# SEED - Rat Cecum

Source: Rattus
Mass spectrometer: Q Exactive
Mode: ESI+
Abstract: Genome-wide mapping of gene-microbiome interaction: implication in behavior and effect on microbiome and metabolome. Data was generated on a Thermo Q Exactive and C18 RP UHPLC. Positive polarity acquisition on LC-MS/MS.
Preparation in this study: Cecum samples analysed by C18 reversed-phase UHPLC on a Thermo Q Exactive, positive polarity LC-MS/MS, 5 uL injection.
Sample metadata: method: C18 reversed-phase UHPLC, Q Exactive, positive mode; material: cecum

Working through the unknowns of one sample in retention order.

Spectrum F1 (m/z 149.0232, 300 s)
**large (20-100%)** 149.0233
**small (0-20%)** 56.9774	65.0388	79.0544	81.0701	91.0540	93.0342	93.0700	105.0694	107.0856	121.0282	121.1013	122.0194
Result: Ion formula C8H5O3+; adduct and structure open.

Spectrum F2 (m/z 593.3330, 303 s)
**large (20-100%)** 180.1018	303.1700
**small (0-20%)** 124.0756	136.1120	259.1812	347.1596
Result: Tentatively Urobilinogen, CCC1=C(C)C(Cc2[nH]c(Cc3[nH]c(CC4NC(=O)C(C)=C4CC)c(C)c3CCC(=O)O)c(CCC(=O)O)c2C)NC1=O (C33H44N4O6, [M+H]+). Confidence 0.59.
Structure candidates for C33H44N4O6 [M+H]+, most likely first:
  0.59 Urobilinogen, CCC1=C(C)C(Cc2[nH]c(Cc3[nH]c(CC4NC(=O)C(C)=C4CC)c(C)c3CCC(=O)O)c(CCC(=O)O)c2C)NC1=O
  0.08 CCC1=C(C)C(Cc2[nH]c(Cc3[nH]c(CC4NC(=O)C(CC)=C4C)c(C)c3CCC(=O)O)c(CCC(=O)O)c2C)NC1=O
  0.33 none of these

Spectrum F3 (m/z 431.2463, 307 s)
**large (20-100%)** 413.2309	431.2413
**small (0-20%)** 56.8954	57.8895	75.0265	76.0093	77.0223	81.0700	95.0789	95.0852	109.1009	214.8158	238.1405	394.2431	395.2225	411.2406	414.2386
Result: Low-mass fragments fit 109.1009 C8H13+, 95.0852 C7H11+, 81.0700 C6H9+.

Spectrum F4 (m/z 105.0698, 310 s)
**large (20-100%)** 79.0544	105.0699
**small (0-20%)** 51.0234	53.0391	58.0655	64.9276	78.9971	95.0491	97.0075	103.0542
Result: Ion formula C8H9+; adduct and structure open. This scan alone may not settle the call.

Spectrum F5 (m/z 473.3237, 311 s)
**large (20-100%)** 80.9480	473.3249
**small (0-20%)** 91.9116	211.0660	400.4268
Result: Tentative composition C29H45O5+. This scan alone may not settle the call.

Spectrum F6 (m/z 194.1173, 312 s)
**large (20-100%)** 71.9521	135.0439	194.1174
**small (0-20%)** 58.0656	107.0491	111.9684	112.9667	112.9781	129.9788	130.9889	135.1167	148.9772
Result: Peaks explained: 135.1167 C10H15+, 135.0439 C8H7O2+, 107.0491 C7H7O+, 58.0656 C3H8N+. Likely formula C11H16NO2 ([M]+, ion C11H16NO2+). Confidence 0.81.
Structure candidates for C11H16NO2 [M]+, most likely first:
  0.48 (4-carboxyphenyl)methyl-trimethylazanium, C[N+](C)(C)Cc1ccc(C(=O)O)cc1
  0.03 (3-carboxyphenyl)methyl-trimethylazanium, C[N+](C)(C)Cc1cccc(C(=O)O)c1
  0.49 none of these

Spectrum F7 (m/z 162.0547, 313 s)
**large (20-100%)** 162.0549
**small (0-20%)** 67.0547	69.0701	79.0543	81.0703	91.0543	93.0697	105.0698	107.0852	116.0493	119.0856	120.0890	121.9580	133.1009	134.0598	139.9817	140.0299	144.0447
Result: Fragments: 144.0447 C9H6NO+, 134.0598 C8H8NO+, 116.0493 C8H6N+. Likely formula C9H7NO2 ([M+H]+, ion C9H8NO2+).

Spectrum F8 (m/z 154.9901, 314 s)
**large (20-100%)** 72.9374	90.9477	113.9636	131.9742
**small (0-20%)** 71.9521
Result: Likely inorganic or metal-containing ion. Confidence 0.80.

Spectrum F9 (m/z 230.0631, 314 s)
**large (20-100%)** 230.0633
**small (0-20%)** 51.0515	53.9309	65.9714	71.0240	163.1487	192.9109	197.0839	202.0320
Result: Tentative composition C13H12NOS+. Confidence 0.61.
Structure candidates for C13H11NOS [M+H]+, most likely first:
  0.13 CCN1C(=O)c2cccc3c(S)ccc1c23 (in silico)
  0.87 none of these

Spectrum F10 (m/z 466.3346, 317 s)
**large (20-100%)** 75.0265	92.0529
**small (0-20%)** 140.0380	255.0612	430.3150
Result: Peaks explained: 430.3150 C27H44NOS+, 140.0380 C3H10NO3S+, 92.0529 C3H10NS+, 75.0265 C3H7S+. Tentatively CSCCNC(=O)CCC(C)C1CCC2C3C(O)CC4CC(O)CCC4(C)C3CCC12C or a related isomer (C27H47NO3S, [M+H]+). Confidence 0.52.
Structure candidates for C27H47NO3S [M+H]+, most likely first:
  0.20 CSCCNC(=O)CCC(C)C1CCC2C3C(O)CC4CC(O)CCC4(C)C3CCC12C
  0.08 CSCCNC(=O)CCC(C)C1CCC2C3CCC4CC(O)CCC4(C)C3CC(O)C12C
  0.05 CSCCNC(=O)CCC(C)C1CCC2C3CC(O)C4CC(O)CCC4(C)C3CCC12C (in silico)
  0.67 none of these

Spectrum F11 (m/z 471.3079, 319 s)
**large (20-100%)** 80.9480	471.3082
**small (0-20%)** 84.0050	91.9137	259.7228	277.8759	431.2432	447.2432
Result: Tentative composition C27H44NaO5+. This scan alone may not settle the call.

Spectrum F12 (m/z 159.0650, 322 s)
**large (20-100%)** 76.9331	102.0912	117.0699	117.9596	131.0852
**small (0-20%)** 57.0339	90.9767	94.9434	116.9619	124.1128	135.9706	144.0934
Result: Likely inorganic or metal-containing ion. This scan alone may not settle the call. Confidence 0.78.

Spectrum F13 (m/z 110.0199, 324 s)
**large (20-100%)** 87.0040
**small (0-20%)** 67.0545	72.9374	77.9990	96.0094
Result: Probably not a sample metabolite as such: magnesium adduct ion, MgC2H4N3O+. This scan alone may not settle the call. Confidence 0.90.

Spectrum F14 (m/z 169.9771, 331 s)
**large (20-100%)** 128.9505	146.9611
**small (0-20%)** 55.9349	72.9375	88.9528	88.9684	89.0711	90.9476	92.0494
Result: Likely inorganic or metal-containing ion. Confidence 0.80.

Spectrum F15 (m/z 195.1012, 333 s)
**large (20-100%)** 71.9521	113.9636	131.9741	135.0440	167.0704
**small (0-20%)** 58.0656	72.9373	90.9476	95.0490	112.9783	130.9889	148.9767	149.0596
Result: Fragments: 167.0704 C9H11O3+, 135.0440 C8H7O2+, 95.0490 C6H7O+. Likely formula C11H14O3 ([M+H]+, ion C11H15O3+). Much of the strong signal is not assigned to this ion.

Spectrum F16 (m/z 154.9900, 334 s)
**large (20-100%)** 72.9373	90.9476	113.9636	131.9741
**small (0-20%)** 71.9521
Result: Likely inorganic or metal-containing ion. Confidence 0.80.

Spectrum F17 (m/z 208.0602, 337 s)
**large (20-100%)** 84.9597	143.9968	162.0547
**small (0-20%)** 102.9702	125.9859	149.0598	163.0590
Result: Peaks explained: 162.0547 C9H8NO2+, 149.0598 C9H9O2+. Likely formula C10H9NO4 ([M+H]+, ion C10H10NO4+). Much of the strong signal is not assigned to this ion.

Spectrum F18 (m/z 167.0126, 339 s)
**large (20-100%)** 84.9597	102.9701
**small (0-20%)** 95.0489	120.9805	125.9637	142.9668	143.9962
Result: Likely inorganic or metal-containing ion. Confidence 0.80.

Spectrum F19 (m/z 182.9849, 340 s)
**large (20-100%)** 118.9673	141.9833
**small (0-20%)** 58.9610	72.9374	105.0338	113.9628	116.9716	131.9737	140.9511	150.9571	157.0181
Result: Likely inorganic or metal-containing ion. Confidence 0.80.

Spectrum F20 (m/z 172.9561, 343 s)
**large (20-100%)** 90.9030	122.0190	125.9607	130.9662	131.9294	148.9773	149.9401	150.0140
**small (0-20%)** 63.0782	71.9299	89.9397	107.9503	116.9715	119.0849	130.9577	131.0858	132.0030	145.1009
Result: Likely inorganic or metal-containing ion. Confidence 0.80.

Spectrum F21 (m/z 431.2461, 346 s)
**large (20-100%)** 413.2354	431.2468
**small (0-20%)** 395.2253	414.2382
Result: Ranked ion formulas (unconfirmed): C25H36ClN2O2+ (54% of fragment height). Precursor loses H2O to 413.2354, 2 H2O to 395.2253.

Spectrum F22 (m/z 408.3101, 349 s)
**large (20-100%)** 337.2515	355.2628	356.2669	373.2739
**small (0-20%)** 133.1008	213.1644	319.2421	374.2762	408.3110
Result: Likely 7alpha-hydroxy-3-oxo-5beta-cholan-24-oate, CC(CCC(=O)O)C1CCC2C3C(O)CC4CC(=O)CCC4(C)C3CCC12C or a close isomer (C24H38O4, [M+NH4]+). Likely class: Steroids and steroid derivatives. Confidence 0.83.
Structure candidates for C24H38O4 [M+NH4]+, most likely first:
  0.28 12alpha-hydroxy-3-oxo-5beta-cholan-24-oate, CC(CCC(=O)O)C1CCC2C3CCC4CC(=O)CCC4(C)C3CC(O)C12C
  0.21 7alpha-hydroxy-3-oxo-5beta-cholan-24-oate, CC(CCC(=O)O)C1CCC2C3C(O)CC4CC(=O)CCC4(C)C3CCC12C
  0.03 CC(CCC(=O)O)C1CCC2C3CC(=O)C4CC(O)CCC4(C)C3CCC12C
  0.48 none of these

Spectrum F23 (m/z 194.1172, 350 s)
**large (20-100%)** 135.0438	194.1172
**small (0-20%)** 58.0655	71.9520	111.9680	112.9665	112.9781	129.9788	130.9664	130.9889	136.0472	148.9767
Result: Assigned ions: 135.0438 C8H7O2+, 58.0655 C3H8N+. Likely formula C11H16NO2 ([M]+, ion C11H16NO2+). Confidence 0.80.
Structure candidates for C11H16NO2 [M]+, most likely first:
  0.48 (4-carboxyphenyl)methyl-trimethylazanium, C[N+](C)(C)Cc1ccc(C(=O)O)cc1
  0.03 (3-carboxyphenyl)methyl-trimethylazanium, C[N+](C)(C)Cc1cccc(C(=O)O)c1
  0.49 none of these

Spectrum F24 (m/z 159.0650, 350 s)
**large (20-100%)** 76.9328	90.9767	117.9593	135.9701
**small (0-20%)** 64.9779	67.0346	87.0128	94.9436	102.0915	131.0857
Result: Likely inorganic or metal-containing ion. This scan alone may not settle the call. Confidence 0.78.

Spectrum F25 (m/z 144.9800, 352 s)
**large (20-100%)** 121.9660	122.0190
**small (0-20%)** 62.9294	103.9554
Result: Likely inorganic or metal-containing ion. Confidence 0.80.
